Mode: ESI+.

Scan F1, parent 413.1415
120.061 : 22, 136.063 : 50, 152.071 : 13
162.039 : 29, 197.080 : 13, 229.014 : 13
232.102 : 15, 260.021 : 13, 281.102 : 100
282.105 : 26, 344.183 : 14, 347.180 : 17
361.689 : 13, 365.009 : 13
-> Peaks explained: 162.039 C5H8NO5+, 152.071 C8H10NO2+. [M+H]+ of C15H20N6O8; best candidate, uncertain: N6-Threonylcarbamoyladenosine, CC(O)C(NC(=O)Nc1ncnc2c1ncn2C1OC(CO)C(O)C1O)C(=O)O. Likely class: Purine nucleosides. RT 143 s.
Ranked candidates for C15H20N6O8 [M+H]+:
51% N6-Threonylcarbamoyladenosine, CC(O)C(NC(=O)Nc1ncnc2c1ncn2C1OC(CO)C(O)C1O)C(=O)O
5% CC(O)C(NC(=O)Nc1ncnc2c1ncn2C1(O)COC(CO)C1O)C(=O)O
5% CC(O)C(NC(=O)Nc1ncnc2c1ncn2C1(CO)OCC(O)C1O)C(=O)O
39% not listed

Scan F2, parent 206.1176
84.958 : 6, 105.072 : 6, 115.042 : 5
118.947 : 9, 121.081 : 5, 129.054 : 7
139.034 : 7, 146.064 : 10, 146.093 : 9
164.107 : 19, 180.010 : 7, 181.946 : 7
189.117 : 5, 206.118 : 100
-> Precursor loses C2H2O to 164.107. C12H16NO2+; most likely C12H15NO2 as [M+H]+. No structure assigned. RT 153 s.

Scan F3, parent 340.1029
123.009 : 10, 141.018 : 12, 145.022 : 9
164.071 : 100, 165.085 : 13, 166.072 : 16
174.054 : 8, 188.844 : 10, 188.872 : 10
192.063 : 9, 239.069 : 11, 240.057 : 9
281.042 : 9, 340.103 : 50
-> Precursor loses C6H8O6 to 164.071. Assigned ions: 174.054 C10H8NO2+, 164.071 C9H10NO2+, 141.018 C6H5O4+. C15H18NO8+; most likely C15H17NO8 as [M+H]+. No structure assigned. RT 162 s.

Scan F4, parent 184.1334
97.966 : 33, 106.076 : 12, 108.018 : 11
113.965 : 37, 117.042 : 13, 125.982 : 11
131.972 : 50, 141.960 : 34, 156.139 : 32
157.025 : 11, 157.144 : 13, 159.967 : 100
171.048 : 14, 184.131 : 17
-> Precursor loses CO to 156.139. Tentative composition C10H18NO2+. Much of the strong signal is not assigned to this ion. RT 168 s.

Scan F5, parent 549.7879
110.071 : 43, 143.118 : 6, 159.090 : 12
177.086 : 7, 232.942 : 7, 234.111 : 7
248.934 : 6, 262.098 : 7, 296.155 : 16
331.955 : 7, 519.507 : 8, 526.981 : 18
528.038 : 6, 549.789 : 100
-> By mass alone: 143.118 C7H15N2O+, 110.071 C5H8N3+. Often a marker: 110.071 (histidine immonium); isomers are possible. No formula scored well. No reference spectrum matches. RT 180 s.

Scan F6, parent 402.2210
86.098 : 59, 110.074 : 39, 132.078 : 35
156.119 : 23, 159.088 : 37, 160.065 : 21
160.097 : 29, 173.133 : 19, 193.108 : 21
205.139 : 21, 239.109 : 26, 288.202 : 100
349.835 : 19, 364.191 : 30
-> By mass alone: 173.133 C13H17+, 160.097 C7H14NO3+. No formula scored well. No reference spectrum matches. RT 182 s.

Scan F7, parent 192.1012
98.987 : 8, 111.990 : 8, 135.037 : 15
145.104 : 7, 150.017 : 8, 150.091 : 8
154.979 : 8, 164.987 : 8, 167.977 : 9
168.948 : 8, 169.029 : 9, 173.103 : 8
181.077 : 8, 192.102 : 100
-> Precursor loses C2H2O to 150.091. Tentative composition C11H14NO2+. This scan alone may not settle the call. RT 182 s.

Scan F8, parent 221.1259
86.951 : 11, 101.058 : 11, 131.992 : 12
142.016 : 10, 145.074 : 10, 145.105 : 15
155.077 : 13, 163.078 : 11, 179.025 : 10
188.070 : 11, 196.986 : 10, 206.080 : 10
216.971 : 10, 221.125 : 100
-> Tentative composition C10H18N2NaO2+. This ion alone may not settle the call. RT 187 s.

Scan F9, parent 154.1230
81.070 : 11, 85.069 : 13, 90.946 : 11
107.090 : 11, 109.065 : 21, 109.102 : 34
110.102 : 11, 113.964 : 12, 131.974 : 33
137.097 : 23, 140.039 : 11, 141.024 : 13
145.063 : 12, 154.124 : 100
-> Precursor loses NH3 to 137.097, CH3NO to 109.102, C2H7N to 109.065. By mass alone: 109.065 C7H9O+, 81.070 C6H9+. No formula scored well. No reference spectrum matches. RT 193 s.

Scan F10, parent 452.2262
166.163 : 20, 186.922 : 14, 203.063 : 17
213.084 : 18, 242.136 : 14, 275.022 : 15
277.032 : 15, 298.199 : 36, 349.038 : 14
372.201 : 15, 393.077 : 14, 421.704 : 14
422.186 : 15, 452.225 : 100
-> Composition C21H35NNaO8+; not identified further. This ion alone may not settle the call. Much of the strong signal is not assigned to this ion. RT 205 s.

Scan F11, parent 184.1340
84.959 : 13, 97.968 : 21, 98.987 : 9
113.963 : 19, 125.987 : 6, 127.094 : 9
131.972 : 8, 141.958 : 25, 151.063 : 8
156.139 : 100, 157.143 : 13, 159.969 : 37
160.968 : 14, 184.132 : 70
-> Precursor loses CO to 156.139. No formula scored well. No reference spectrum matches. RT 223 s.

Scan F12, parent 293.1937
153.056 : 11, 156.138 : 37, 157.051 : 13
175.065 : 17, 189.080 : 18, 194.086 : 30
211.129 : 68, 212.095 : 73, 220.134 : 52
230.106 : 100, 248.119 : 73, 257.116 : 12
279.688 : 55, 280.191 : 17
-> By mass alone: 156.138 C9H18NO+. No formula scored well. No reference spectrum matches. RT 228 s.

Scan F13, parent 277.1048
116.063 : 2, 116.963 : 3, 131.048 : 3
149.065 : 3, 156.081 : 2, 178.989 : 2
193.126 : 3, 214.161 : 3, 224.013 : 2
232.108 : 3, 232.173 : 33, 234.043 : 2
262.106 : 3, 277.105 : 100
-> Tentative composition C13H18NaO5+. This ion alone may not settle the call. RT 244 s.

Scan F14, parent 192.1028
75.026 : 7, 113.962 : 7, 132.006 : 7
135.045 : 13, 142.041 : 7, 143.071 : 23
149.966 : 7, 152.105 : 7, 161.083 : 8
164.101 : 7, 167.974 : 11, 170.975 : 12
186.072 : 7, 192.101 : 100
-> No formula scored well. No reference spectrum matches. RT 256 s.

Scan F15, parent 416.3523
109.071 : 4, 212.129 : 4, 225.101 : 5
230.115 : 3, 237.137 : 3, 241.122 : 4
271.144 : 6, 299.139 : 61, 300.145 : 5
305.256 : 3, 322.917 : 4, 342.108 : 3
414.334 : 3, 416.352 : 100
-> Tentative composition C27H46NO2+. RT 261 s.

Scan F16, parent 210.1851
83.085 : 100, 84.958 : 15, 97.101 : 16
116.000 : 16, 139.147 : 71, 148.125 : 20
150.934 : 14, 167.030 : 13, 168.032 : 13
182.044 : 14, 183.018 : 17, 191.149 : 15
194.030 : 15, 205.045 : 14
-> Fragments: 139.147 C10H19+, 83.085 C6H11+. Tentative composition C13H24NO+. RT 271 s.

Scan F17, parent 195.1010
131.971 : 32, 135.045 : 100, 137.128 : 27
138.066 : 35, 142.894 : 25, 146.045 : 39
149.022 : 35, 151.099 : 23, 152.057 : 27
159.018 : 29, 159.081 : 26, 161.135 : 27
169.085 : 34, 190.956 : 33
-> Tentative composition C11H15O3+. This scan alone may not settle the call. RT 282 s.

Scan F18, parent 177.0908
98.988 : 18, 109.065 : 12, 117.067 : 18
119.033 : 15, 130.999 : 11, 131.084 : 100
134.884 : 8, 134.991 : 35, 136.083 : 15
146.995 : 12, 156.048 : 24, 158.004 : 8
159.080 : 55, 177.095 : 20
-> Precursor loses H2O to 159.080, CH2O2 to 131.084. Fragments: 159.080 C11H11O+, 109.065 C7H9O+. Tentative composition C11H13O2+. RT 285 s.

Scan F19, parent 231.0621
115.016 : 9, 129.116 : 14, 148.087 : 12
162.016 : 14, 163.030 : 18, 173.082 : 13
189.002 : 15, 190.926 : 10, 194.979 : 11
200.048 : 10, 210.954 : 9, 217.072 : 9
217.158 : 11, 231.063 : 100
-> No formula scored well. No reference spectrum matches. RT 310 s.

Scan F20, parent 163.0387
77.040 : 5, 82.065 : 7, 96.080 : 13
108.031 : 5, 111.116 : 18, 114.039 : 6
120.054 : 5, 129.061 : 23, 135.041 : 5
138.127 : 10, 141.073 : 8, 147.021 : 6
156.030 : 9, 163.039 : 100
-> Tentative composition C9H7O3+. This scan alone may not settle the call. RT 313 s.

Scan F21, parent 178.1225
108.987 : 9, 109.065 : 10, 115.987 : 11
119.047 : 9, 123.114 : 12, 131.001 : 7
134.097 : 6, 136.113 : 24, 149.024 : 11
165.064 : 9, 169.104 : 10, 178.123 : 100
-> Precursor loses C2H2O to 136.113. Tentative composition C11H16NO+. This scan alone may not settle the call. RT 336 s.

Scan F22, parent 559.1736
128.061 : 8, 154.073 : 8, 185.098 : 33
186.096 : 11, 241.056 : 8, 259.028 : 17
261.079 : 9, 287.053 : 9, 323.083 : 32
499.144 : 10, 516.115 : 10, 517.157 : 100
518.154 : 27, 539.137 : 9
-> No formula scored well. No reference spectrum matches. RT 340 s.

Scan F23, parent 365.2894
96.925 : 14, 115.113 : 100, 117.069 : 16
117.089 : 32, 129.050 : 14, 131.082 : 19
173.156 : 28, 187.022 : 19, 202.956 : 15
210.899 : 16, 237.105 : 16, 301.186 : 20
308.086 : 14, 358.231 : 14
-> Tentative composition C19H41O6+. This scan alone may not settle the call. Much of the strong signal is not assigned to this ion. RT 413 s.

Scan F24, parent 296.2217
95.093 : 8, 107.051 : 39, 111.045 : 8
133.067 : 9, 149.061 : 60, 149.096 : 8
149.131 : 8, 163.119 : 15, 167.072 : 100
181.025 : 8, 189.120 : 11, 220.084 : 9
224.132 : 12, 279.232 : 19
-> Tentative composition C17H30NO3+. RT 437 s.

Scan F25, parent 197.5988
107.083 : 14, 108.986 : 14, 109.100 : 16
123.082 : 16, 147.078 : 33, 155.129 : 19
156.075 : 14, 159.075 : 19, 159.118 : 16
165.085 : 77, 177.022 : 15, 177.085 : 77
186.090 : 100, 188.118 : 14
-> No formula scored well. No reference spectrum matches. RT 438 s.

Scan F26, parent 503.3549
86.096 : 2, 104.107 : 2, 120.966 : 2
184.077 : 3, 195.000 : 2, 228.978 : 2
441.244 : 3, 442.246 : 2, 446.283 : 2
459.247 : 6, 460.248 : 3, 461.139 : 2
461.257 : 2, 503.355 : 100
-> By mass alone: 104.107 C5H14NO+. Often a marker: 104.107 (choline); isomers are possible. No formula scored well. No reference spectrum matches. RT 479 s.

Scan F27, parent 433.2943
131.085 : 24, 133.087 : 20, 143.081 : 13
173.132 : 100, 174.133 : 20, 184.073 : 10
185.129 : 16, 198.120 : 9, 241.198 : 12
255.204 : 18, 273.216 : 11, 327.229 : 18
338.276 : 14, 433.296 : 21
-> Main product ions: 173.132 C13H17+, 131.085 C10H11+. Tentative composition C26H41O5+. RT 525 s.
Ranked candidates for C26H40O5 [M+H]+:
22% CCC(C)(C)C(=O)OC1CC(C)C=C2C=CC(C)C(CCC3CC(O)C(C)C(=O)O3)C21
10% Simvastatin 4'-Methyl Ether, CCC(C)(C)C(=O)OC1CC(C)C=C2C=CC(C)C(CCC3CC(OC)CC(=O)O3)C21
10% CCC(CC)C(=O)OC1CC(C)C=C2C=CC(C)C(CCC3CC(O)C(C)C(=O)O3)C21
8% CCC(C)(CC)C(=O)OC1CC(C)C=C2C=CC(C)C(CCC3CC(O)CC(=O)O3)C21
50% not listed

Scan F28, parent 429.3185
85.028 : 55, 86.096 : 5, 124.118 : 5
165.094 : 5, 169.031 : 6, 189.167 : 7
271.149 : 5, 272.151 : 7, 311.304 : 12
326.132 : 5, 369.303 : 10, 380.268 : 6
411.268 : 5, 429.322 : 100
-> By mass alone: 86.096 C5H12N+, 85.028 C4H5O2+. No formula scored well. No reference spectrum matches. RT 540 s.

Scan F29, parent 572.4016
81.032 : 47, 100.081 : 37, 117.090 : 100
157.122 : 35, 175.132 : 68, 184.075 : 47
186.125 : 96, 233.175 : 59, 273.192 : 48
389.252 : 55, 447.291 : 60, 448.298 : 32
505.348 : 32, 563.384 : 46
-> By mass alone: 157.122 C9H17O2+, 117.090 C6H13O2+. No formula scored well. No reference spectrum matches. RT 613 s.

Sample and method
Source: Homo sapiens
Acquired on: maXis 4G
Preparation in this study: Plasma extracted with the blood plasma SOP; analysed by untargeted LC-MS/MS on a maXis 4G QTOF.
Clinical group: healthy
Material: blood plasma
Study: Nobel twin study blood plasma
Tags: blood, serum, twins, NAFLD, Cirrhosis
Accession: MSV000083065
